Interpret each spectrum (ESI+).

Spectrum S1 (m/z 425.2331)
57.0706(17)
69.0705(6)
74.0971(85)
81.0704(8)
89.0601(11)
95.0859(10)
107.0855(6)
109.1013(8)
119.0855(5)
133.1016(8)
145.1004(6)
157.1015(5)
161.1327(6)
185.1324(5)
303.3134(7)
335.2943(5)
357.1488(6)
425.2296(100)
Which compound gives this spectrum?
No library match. No confident formula. By mass alone: 161.1327 C12H17+, 157.1015 C12H13+, 133.1016 C10H13+, 119.0855 C9H11+, 109.1013 C8H13+, 107.0855 C8H11+, 95.0859 C7H11+, 89.0601 C4H9O2+, 81.0704 C6H9+. Retention time: 10.7 min.

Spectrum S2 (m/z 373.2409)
55.0549(39) (C4H7+)
57.0706(30) (C4H9+)
67.0549(62) (C5H7+)
69.0706(94) (C5H9+)
81.0705(92) (C6H9+)
83.0861(60) (C6H11+)
95.0861(100) (C7H11+)
97.1017(40) (C7H13+)
107.0859(33) (C8H11+)
109.1015(60) (C8H13+)
119.0856(35) (C9H11+)
121.1015(44) (C9H13+)
133.1013(52) (C10H13+)
135.1170(45) (C10H15+)
147.1166(34) (C11H15+)
216.9870(40)
217.1954(61) (C16H25+)
235.2054(36) (C16H27O+)
Best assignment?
Ion formula probably C20H37O4S+. Another ion of the same compound would help confirm this. Retention time: 10.8 min.

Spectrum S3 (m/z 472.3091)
57.0705(14) (C4H9+)
69.0705(13) (C5H9+)
74.0970(66) (C4H12N+)
81.0706(19) (C6H9+)
84.0450(20) (C4H6NO+)
95.0860(27) (C7H11+)
109.1015(23) (C8H13+)
119.0858(13) (C9H11+)
121.1015(15) (C9H13+)
135.0110(23) (C4H7O3S+)
136.0427(13) (C4H10NO2S+)
144.0656(69) (C6H10NO3+)
176.0376(49) (C6H10NO3S+)
191.1798(12) (C14H23+)
192.0663(15) (C10H10NO3+)
222.0399(60)
236.0553(100)
440.2443(28)
Identity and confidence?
Likely formula C25H45NO5S ([M+H]+, ion C25H46NO5S+). Retention time: 10.8 min.

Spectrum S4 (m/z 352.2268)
58.0074(6)
74.0970(8) (C4H12N+)
292.2058(79) (C21H26N+ (C2H4O2 lost))
310.2154(13)
311.8584(6)
338.2112(100) (C22H28NO2+ (CH2 lost))
352.2273(81) (precursor)
Best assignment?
Likely formula C23H29NO2 ([M+H]+, ion C23H30NO2+). Retention time: 11.0 min.

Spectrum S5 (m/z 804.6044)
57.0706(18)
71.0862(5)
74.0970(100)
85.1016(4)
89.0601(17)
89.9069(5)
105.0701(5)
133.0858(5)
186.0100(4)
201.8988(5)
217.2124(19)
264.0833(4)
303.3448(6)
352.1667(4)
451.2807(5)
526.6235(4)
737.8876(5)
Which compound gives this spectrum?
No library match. No confident formula. By mass alone: 89.0601 C4H9O2+, 74.0970 C4H12N+. Retention time: 10.8 min.

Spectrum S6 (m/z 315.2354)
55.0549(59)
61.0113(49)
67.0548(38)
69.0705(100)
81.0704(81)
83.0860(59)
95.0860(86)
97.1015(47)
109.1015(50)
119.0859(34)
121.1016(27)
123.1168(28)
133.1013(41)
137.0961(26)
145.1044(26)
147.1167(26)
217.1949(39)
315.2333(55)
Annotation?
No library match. No confident formula. By mass alone: 123.1168 C9H15+, 109.1015 C8H13+, 97.1015 C7H13+, 95.0860 C7H11+, 83.0860 C6H11+, 81.0704 C6H9+, 67.0548 C5H7+. Retention time: 10.6 min.

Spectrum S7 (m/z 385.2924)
67.0548(2) (C5H7+)
69.0704(2) (C5H9+)
81.0704(5) (C6H9+)
93.0702(2) (C7H9+)
95.0859(3) (C7H11+)
105.0704(2) (C8H9+)
107.0858(3) (C8H11+)
109.1009(2) (C8H13+)
121.1014(4) (C9H13+)
123.1171(7) (C9H15+)
133.1015(2) (C10H13+)
220.0271(4)
260.1235(2)
265.1153(3)
268.2660(2)
319.1546(2)
334.1596(5)
385.2923(100) (precursor)
What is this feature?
[M+Na]+ of C20H42O5; a weak lead is 3,6,9,12-Tetraoxatetracosan-1-ol, CCCCCCCCCCCCOCCOCCOCCOCCO or something close to it. Class: Organooxygen compounds. Another ion of the same compound would help confirm this. Retention time: 10.6 min.

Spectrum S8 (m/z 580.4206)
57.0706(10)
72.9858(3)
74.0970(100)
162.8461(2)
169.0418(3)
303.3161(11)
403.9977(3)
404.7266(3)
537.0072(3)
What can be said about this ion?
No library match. Candidate ion formulas, none certain: C33H58NO7+ 0.24. By mass alone: 74.0970 C4H12N+. Retention time: 11.0 min.

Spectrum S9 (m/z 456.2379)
57.0706(15) (C4H9+)
69.0703(12) (C5H9+)
74.0970(100) (C4H12N+)
93.0703(13) (C7H9+)
95.0859(30) (C7H11+)
109.1013(45) (C8H13+)
121.1011(17) (C9H13+)
135.1169(22) (C10H15+)
171.0136(27)
191.1787(10)
206.0099(14)
210.0390(13)
218.0410(29)
238.0343(37) (C10H8NO6+)
242.0809(13) (C14H12NO3+)
252.0497(50) (C11H10NO6+)
303.3300(14)
456.2366(22) (precursor)
Annotation?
Ion formula probably C26H34NO6+. Retention time: 10.5 min.

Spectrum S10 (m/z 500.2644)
57.0706(10) (C4H9+)
74.0970(100) (C4H12N+)
81.0704(9) (C6H9+)
95.0858(9) (C7H11+)
109.1014(6) (C8H13+)
123.1167(5) (C9H15+)
217.0209(11)
217.0465(5)
222.0399(9) (C10H8NO5+)
236.0560(8) (C11H10NO5+)
248.0549(5) (C12H10NO5+)
264.0488(5)
296.0757(12)
303.3227(4)
376.1385(4) (C19H22NO7+)
418.1893(5)
468.2378(7) (C27H34NO6+ (CH4O lost))
500.2631(48) (precursor)
What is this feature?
Likely formula C28H37NO7 ([M+H]+, ion C28H38NO7+). Retention time: 10.6 min.

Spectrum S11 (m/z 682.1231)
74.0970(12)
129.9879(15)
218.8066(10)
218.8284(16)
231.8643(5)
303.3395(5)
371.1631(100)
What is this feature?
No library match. Candidate ion formulas, none certain: C26H29NNaO19+ 0.24. By mass alone: 74.0970 C4H12N+. Retention time: 13.3 min.

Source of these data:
Source given for the study: environmental samples
MS platform: Q Exactive HF
Study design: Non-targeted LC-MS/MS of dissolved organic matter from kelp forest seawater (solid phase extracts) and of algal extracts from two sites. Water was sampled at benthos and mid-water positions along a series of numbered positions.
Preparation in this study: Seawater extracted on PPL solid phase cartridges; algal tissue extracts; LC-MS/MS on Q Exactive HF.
Sample metadata: water position: Mid_water; setting: kelp forest site 1; extract: PPL solid phase extraction; material: seawater dissolved organic matter
Title: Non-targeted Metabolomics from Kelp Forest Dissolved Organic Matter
